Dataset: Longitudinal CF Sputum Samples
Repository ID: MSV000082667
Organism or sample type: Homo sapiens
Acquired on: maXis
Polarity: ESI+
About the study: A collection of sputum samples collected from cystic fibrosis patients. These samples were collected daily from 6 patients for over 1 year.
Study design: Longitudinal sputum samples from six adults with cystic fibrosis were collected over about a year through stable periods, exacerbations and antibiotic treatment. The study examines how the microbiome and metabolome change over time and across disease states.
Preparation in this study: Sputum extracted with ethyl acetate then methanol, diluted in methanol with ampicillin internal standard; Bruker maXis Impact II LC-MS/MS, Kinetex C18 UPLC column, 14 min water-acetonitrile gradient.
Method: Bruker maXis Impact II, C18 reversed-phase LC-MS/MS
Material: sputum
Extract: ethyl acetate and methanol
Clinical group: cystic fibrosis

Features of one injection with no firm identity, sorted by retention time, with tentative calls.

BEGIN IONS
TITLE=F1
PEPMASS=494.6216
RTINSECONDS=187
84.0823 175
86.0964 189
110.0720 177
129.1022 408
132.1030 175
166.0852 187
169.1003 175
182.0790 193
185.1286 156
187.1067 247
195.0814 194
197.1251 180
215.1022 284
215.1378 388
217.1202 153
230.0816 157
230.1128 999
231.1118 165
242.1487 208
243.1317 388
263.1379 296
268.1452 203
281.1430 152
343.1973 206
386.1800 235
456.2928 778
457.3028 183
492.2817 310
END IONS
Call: Low-mass fragments fit 169.1003 C13H13+, 129.1022 C6H13N2O+, 86.0964 C5H12N+. Often a marker: 86.0964 (leucine or isoleucine immonium); isomers are possible.

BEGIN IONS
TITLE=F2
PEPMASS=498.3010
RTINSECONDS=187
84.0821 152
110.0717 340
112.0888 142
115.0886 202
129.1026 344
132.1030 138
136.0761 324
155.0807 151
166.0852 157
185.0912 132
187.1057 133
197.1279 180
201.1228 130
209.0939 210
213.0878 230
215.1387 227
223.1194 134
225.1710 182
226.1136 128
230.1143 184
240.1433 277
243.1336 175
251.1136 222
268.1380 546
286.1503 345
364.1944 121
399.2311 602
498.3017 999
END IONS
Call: Ion C22H40N7O6+, likely [M+H]+ of C22H39N7O6; structure open. A better scan would help confirm this.
Assigned peaks: 110.0717: C5H8N3+; 129.1026: C6H13N2O+; 136.0761: C8H10NO+; 155.0807: C7H11N2O2+; 166.0852: C9H12NO2+; 185.0912: C8H13N2O3+; 197.1279: C10H17N2O2+; 201.1228: C9H17N2O3+; 209.0939: C13H11N3+•; 213.0878: C10H9N6+; 215.1387: C10H19N2O3+; 223.1194: C12H17NO3+•; 225.1710: C11H21N4O+; 226.1136: C5H16N5O5+; 230.1143: C10H12N7+; 240.1433: C9H22NO6+; 243.1336: C11H19N2O4+; 251.1136: C11H15N4O3+; 286.1503: C11H20N5O4+; 364.1944: C12H26N7O6+ loss of C10H14; 498.3017: C22H40N7O6+ (precursor)
Chance of each structure for C22H39N7O6 [M+H]+: CC(C)CC(NC(=O)C(CCCNC(=N)N)NC(=O)C1CCC(=O)N1)C(=O)NC(C(=O)O)C(C)C (in silico): 10%; CCC(C)C(NC(=O)C(CCCNC(=N)N)NC(=O)C1CCC(=O)N1)C(=O)NC(C(=O)O)C(C)C (in silico): 4%; none of these: 86%

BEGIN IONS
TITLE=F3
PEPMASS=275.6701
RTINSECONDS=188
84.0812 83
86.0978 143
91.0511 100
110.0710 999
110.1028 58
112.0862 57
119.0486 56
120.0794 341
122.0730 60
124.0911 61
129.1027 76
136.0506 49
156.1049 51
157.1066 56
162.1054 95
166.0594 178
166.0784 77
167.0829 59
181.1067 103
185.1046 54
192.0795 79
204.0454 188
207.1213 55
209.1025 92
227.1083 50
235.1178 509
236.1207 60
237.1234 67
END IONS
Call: Not annotated.

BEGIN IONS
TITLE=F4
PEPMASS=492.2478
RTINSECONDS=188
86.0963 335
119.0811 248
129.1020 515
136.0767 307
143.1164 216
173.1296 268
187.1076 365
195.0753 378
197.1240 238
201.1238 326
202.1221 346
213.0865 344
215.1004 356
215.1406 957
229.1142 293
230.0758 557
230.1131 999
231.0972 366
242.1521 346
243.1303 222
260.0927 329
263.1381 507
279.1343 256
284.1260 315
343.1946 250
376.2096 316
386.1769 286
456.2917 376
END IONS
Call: Low-mass fragments fit 129.1020 C6H13N2O+, 119.0811 C4H11N2O2+, 86.0963 C5H12N+. Often a marker: 86.0963 (leucine or isoleucine immonium); isomers are possible.

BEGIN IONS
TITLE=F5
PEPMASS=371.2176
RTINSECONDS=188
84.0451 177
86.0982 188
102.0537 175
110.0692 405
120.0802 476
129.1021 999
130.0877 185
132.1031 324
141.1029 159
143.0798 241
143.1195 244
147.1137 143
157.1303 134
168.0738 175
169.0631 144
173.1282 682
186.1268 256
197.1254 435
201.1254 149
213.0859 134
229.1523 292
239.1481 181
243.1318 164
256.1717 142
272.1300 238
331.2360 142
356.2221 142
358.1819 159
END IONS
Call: Low-mass fragments fit 173.1282 C8H17N2O2+, 129.1021 C6H13N2O+, 120.0802 C8H10N+. Often a marker: 120.0802 (phenylalanine immonium); isomers are possible.

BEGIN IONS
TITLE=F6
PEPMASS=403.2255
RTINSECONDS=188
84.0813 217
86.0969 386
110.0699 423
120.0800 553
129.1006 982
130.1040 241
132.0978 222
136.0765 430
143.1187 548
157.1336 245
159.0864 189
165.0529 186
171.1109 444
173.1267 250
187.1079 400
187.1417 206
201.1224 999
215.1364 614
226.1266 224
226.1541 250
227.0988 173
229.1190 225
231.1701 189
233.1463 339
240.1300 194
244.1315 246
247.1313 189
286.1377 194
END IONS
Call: Low-mass fragments fit 157.1336 C8H17N2O+, 120.0800 C8H10N+. Often a marker: 120.0800 (phenylalanine immonium); isomers are possible.

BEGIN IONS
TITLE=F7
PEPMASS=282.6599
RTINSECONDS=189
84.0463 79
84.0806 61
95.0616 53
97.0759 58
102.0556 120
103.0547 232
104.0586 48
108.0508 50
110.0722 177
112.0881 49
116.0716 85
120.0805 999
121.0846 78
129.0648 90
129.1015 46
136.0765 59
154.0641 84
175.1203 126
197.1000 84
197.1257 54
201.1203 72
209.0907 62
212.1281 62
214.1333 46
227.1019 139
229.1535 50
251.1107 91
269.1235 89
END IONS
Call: No confident match or formula.

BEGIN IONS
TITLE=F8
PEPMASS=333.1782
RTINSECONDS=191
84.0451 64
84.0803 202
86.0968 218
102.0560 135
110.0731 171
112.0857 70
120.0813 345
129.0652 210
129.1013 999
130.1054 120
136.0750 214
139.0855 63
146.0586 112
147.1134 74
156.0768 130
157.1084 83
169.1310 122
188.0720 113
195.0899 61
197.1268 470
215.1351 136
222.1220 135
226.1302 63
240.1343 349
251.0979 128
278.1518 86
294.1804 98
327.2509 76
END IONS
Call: Low-mass fragments fit 129.0652 C5H9N2O2+, 86.0968 C5H12N+, 84.0803 C5H10N+. Often a marker: 86.0968 (leucine or isoleucine immonium), 84.0803 (lysine or pipecolate immonium); isomers are possible.

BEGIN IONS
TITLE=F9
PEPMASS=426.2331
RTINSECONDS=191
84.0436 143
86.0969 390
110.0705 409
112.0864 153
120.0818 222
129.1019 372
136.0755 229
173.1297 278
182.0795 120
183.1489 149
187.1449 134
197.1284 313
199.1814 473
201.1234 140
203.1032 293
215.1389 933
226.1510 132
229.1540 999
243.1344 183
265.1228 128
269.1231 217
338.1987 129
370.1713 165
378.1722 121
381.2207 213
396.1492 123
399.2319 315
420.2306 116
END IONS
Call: Neutral losses: C4H8 to 370.1713. Low-mass fragments fit 136.0755 C8H10NO+, 129.1019 C6H13N2O+, 112.0864 C5H10N3+, 110.0705 C5H8N3+, 84.0436 C4H6NO+. Often a marker: 136.0755 (tyrosine immonium), 110.0705 (histidine immonium); isomers are possible.

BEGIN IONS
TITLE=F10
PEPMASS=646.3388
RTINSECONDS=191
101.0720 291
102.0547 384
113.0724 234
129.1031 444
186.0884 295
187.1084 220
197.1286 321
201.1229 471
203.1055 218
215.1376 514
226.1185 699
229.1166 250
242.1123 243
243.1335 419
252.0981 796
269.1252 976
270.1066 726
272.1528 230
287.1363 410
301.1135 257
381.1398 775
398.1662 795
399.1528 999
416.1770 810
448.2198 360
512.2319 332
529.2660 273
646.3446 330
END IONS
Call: Low-mass fragments fit 102.0547 C4H8NO2+.

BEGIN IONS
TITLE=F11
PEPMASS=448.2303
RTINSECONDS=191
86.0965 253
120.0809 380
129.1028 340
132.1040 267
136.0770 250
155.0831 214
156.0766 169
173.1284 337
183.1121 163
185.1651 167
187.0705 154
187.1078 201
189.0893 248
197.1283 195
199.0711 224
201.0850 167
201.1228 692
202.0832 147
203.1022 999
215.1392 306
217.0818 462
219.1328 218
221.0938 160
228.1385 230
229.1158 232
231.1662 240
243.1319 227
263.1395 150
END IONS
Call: Low-mass fragments fit 173.1284 C8H17N2O2+, 156.0766 C6H10N3O2+, 120.0809 C8H10N+, 86.0965 C5H12N+. Often a marker: 120.0809 (phenylalanine immonium), 86.0965 (leucine or isoleucine immonium); isomers are possible.

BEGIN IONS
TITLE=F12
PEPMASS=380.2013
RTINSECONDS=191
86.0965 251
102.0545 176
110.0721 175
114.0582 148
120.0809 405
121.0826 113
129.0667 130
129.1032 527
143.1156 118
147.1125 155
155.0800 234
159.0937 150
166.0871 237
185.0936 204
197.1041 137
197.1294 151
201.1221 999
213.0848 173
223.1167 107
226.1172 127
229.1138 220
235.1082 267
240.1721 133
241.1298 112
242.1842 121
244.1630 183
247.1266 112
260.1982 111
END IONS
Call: Low-mass fragments fit 147.1125 C6H15N2O2+, 120.0809 C8H10N+, 102.0545 C4H8NO2+, 86.0965 C5H12N+. Often a marker: 120.0809 (phenylalanine immonium), 86.0965 (leucine or isoleucine immonium); isomers are possible.

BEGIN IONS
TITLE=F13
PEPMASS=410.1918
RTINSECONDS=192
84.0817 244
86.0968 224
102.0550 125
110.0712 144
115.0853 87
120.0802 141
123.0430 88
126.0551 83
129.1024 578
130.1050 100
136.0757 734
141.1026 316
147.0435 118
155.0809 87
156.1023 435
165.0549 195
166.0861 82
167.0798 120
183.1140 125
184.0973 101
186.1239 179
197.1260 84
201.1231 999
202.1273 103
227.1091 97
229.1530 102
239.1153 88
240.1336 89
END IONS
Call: Tentatively Leu-Asp-Tyr, CC(C)CC(N)C(=O)NC(CC(=O)O)C(=O)NC(Cc1ccc(O)cc1)C(=O)O or a related isomer (C19H27N3O7, [M+H]+).
Assigned peaks: 86.0968: C5H12N+; 102.0550: C4H8NO2+; 110.0712: C5H8N3+; 115.0853: C5H11N2O+; 120.0802: C8H10N+; 123.0430: C7H7O2+; 126.0551: C6H8NO2+; 129.1024: C6H13N2O+; 136.0757: C8H10NO+; 141.1026: C7H13N2O+; 147.0435: C9H7O2+; 155.0809: C7H11N2O2+; 156.1023: C8H14NO2+; 165.0549: C9H9O3+; 166.0861: C9H12NO2+; 186.1239: C8H16N3O2+; 201.1231: C9H17N2O3+; 240.1336: C11H18N3O3+ loss of C8H10O4

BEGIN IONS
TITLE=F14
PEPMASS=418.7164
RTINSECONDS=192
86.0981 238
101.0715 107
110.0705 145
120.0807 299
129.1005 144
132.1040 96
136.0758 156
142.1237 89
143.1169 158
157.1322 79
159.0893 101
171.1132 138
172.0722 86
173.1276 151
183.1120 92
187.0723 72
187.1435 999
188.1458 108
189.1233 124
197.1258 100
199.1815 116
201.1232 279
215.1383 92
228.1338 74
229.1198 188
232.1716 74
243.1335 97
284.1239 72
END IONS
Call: Low-mass fragments fit 136.0758 C8H10NO+, 120.0807 C8H10N+, 110.0705 C5H8N3+. Often a marker: 136.0758 (tyrosine immonium), 120.0807 (phenylalanine immonium); isomers are possible.

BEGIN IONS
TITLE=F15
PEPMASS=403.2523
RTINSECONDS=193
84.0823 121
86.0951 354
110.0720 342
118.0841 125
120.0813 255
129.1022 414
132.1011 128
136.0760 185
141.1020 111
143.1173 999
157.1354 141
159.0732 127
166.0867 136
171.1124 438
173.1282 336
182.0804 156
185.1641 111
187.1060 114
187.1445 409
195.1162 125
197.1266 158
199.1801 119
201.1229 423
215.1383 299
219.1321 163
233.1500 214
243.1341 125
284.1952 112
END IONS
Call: Low-mass fragments fit 173.1282 C8H17N2O2+, 171.1124 C8H15N2O2+, 143.1173 C7H15N2O+, 141.1020 C7H13N2O+, 129.1022 C6H13N2O+.
